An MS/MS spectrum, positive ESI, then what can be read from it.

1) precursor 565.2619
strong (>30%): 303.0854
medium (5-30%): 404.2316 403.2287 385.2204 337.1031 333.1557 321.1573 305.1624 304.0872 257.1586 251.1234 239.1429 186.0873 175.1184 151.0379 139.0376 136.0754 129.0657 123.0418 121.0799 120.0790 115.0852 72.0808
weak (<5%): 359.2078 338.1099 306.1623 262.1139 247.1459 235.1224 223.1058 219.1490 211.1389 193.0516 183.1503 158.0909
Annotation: Fragments with one fitting formula: 115.0852 C5H11N2O+, 72.0808 C4H10N+. No confident formula. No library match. Retention time: 162 s.

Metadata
Organism: Homo sapiens
Mass spectrometer: maXis
Preparation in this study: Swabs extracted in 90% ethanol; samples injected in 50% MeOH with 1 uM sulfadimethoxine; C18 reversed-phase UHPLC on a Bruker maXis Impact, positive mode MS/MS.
Clinical group: pregnant
Method: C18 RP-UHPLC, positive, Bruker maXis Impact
Material: vaginal swab
Treatment: before probiotic supplement
Dataset: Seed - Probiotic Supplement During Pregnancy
